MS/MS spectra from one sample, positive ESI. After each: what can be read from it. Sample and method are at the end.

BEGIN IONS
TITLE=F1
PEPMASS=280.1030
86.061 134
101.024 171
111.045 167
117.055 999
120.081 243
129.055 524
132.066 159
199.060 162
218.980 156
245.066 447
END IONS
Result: Best ion formula, uncertain: C10H18NO8+. A better scan would help confirm this. Estimated probability 0.71. RT 119 s.
Assigned peaks: m/z 101.024 C4H5O3+; m/z 111.045 C6H7O2+; m/z 117.055 C5H9O3+; m/z 129.055 C6H9O3+; m/z 199.060 C9H11O5+ (CH7NO3 lost); m/z 245.066 C10H13O7+ (H2O + NH3 lost)

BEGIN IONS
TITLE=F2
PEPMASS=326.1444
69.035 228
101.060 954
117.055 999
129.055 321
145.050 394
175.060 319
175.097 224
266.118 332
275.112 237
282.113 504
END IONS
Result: Likely formula C12H20O9 ([M+NH4]+, ion C12H24NO9+). Estimated probability 0.85. RT 118 s.
Assigned peaks: m/z 69.035 C4H5O+; m/z 101.060 C5H9O2+; m/z 117.055 C5H9O3+; m/z 129.055 C6H9O3+; m/z 145.050 C6H9O4+; m/z 175.060 C7H11O5+; m/z 175.097 C8H15O4+

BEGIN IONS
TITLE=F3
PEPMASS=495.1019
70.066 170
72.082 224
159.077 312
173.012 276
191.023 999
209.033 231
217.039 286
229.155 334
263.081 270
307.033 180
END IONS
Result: Small ions: 159.077 C6H11N2O3+, 72.082 C4H10N+. Ranked ion formulas (unconfirmed): C14H26N4NaO10P2+ (95% of fragment height). RT 116 s.

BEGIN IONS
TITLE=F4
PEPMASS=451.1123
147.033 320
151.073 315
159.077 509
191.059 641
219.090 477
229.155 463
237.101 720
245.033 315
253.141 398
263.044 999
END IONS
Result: Small ions: 159.077 C6H11N2O3+. Ranked ion formulas (unconfirmed): C16H24N2O11P+ (91% of fragment height). RT 116 s.

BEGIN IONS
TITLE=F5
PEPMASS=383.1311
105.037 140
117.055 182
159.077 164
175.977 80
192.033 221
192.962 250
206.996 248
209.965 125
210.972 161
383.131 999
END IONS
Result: Small ions: 159.077 C6H11N2O3+, 117.055 C5H9O3+. RT 117 s.

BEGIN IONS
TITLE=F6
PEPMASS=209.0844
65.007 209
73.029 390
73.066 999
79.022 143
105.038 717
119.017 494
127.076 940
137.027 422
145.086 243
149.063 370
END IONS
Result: Best ion formula, uncertain: C8H17O4S+. Estimated probability 0.51. RT 119 s.
Assigned peaks: m/z 65.007 CH5OS+; m/z 73.029 C3H5O2+; m/z 73.066 C4H9O+; m/z 79.022 C2H7OS+; m/z 105.038 C4H9OS+; m/z 119.017 C4H7O2S+ (C4H10O2 lost); m/z 127.076 C7H11O2+ (CH6O2S lost); m/z 137.027 C4H9O3S+ (C4H8O lost); m/z 145.086 C7H13O3+ (CH4OS lost); m/z 149.063 C6H13O2S+ (C2H4O2 lost)

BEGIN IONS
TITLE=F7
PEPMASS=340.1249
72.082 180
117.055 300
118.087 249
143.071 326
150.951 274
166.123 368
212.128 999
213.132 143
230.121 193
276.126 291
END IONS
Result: Best ion formula, uncertain: C12H22NO10+. A better scan would help confirm this. Estimated probability 0.65. RT 118 s.
Assigned peaks: m/z 117.055 C5H9O3+; m/z 143.071 C7H11O3+; m/z 166.123 C10H16NO+

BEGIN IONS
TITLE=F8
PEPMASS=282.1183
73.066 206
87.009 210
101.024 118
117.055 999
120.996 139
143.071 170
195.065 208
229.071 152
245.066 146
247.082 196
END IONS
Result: Best ion formula, uncertain: C10H20NO8+. Estimated probability 0.60. RT 117 s.
Assigned peaks: m/z 73.066 C4H9O+; m/z 87.009 C3H3O3+; m/z 101.024 C4H5O3+; m/z 117.055 C5H9O3+; m/z 143.071 C7H11O3+; m/z 229.071 C10H13O6+ (2 H2O + NH3 lost); m/z 247.082 C10H15O7+ (H2O + NH3 lost)

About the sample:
Organism or sample type: Fusarium fujikuroi
MS platform: Q Exactive
Material: culture extract
Medium: low-nitrogen ICI medium (6 mM NH4NO3)
Treatment: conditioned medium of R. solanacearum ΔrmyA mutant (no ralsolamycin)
Project: Fusarium
